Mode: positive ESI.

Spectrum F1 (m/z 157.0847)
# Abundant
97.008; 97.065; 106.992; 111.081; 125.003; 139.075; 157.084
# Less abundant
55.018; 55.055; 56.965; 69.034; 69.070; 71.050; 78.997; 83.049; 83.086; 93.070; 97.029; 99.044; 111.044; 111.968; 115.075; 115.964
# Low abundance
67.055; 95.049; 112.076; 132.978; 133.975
Ion C8H13O3+, likely [M+H]+ of C8H12O3; structure open. Eluted at 0.5 min.
Structure candidates for C8H12O3 [M+H]+, most likely first: 6-(2-oxopropyl)oxan-2-one, CC(=O)CC1CCCC(=O)O1 0.04 | 5-butanoyloxolan-2-one, CCCC(=O)C1CCC(=O)O1 0.04 | 3-(3-oxobutyl)oxolan-2-one, CC(=O)CCC1CCOC1=O 0.03 | not listed 0.89
Fragment ions: 55.018 = C3H3O+ | 55.055 = C4H7+ | 67.055 = C5H7+ (C3H6O3 lost) | 69.034 = C4H5O+ (C4H8O2 lost) | 69.070 = C5H9+ (C3H4O3 lost) | 71.050 = C4H7O+ (C4H6O2 lost) | 83.049 = C5H7O+ (C3H6O2 lost) | 83.086 = C6H11+ (C2H2O3 lost) | 93.070 = C7H9+ (CH2O2 + H2O lost) | 95.049 = C6H7O+ (C2H6O2 lost) | 97.029 = C5H5O2+ (C3H8O lost) | 97.065 = C6H9O+ (C2H4O2 lost) | 99.044 = C5H7O2+ (C3H6O lost) | 111.044 = C6H7O2+ (C2H6O lost) | 111.081 = C7H11O+ (CH2O2 lost) | 115.075 = C6H11O2+ (C2H2O lost) | 139.075 = C8H11O2+ (H2O lost)

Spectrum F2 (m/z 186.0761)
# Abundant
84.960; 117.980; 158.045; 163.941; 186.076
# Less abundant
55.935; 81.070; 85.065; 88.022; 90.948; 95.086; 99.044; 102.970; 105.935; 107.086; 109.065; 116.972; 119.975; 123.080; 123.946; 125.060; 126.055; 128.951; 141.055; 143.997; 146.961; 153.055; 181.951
Ion formula probably C8H12NO4+. Some main peaks are unassigned, so the spectrum may be mixed. Eluted at 0.5 min.

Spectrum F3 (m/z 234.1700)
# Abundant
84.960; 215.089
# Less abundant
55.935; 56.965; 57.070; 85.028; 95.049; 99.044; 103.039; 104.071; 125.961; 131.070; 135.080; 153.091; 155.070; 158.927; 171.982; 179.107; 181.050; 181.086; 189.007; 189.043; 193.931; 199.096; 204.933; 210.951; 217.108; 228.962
Ion formula probably C11H24NO4+. This scan alone may not settle the call. Eluted at 0.5 min.

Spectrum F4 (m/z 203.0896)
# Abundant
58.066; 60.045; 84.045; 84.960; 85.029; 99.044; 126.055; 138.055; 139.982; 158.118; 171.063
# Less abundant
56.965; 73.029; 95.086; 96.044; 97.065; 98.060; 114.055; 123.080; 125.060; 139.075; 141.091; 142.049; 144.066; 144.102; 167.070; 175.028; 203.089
The ion is C9H15O5+. This scan alone may not settle the call. Some main peaks are unassigned, so the spectrum may be mixed. Eluted at 0.5 min.

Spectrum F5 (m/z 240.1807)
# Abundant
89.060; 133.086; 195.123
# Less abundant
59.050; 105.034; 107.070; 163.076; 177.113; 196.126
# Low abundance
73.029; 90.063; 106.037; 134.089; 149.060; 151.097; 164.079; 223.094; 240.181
Likely 3,6,9,12-Tetraoxatetradecan-1-ol, CCOCCOCCOCCOCCO (C10H22O5, [M+NH4]+). Likely class: Organooxygen compounds. Eluted at 0.5 min.
Structure candidates for C10H22O5 [M+NH4]+, most likely first: 3,6,9,12-Tetraoxatetradecan-1-ol, CCOCCOCCOCCOCCO 0.73 | not listed 0.27
Fragment ions: 59.050 = C3H7O+ | 89.060 = C4H9O2+ | 107.070 = C4H11O3+ (piece *OCCOCCO) | 151.097 = C6H15O4+ (piece *OCCOCCOCCO) | 177.113 = C8H17O4+ (C2H9NO lost) | 195.123 = C8H19O5+ (C2H7N lost) | 240.181 = C10H26NO5+ precursor

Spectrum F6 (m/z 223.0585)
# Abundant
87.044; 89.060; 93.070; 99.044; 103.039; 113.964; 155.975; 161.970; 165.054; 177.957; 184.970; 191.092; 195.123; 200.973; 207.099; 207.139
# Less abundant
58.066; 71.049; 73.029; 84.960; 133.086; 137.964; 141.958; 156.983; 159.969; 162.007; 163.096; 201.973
Ion formula probably C9H12NaO5+. Another ion of the same compound would help confirm this. Some main peaks are unassigned, so the spectrum may be mixed. Eluted at 0.5 min.

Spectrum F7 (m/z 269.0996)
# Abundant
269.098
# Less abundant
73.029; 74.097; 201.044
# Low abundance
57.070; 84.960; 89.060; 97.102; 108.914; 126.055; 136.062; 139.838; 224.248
Ion formula probably C11H18NaO6+. This scan alone may not settle the call. Eluted at 0.5 min.

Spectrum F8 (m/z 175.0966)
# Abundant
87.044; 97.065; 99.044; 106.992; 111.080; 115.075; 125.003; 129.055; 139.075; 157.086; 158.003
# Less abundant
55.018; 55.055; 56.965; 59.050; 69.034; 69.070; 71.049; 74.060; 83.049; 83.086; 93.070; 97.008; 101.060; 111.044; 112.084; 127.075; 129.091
The ion is C8H15O4+. Eluted at 0.5 min.
Fragment ions: 55.018 = C3H3O+ | 55.055 = C4H7+ | 59.050 = C3H7O+ | 69.034 = C4H5O+ | 69.070 = C5H9+ | 71.049 = C4H7O+ | 83.049 = C5H7O+ (C3H8O3 lost) | 83.086 = C6H11+ (C2H4O4 lost) | 87.044 = C4H7O2+ (C4H8O2 lost) | 93.070 = C7H9+ (CH6O4 lost) | 97.065 = C6H9O+ (C2H6O3 lost) | 99.044 = C5H7O2+ (C3H8O2 lost) | 101.060 = C5H9O2+ (C3H6O2 lost) | 111.044 = C6H7O2+ (C2H8O2 lost) | 111.080 = C7H11O+ (CH2O2 + H2O lost) | 115.075 = C6H11O2+ (C2H4O2 lost) | 127.075 = C7H11O2+ (CH4O2 lost) | 129.055 = C6H9O3+ (C2H6O lost) | 129.091 = C7H13O2+ (CH2O2 lost) | 139.075 = C8H11O2+ (2 H2O lost) | 157.086 = C8H13O3+ (H2O lost)

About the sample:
Species: Homo sapiens
Instrument: Q Exactive
Time: day 6
Extract: ethanol-water (9:1)
Material: oral cavity swab
Method: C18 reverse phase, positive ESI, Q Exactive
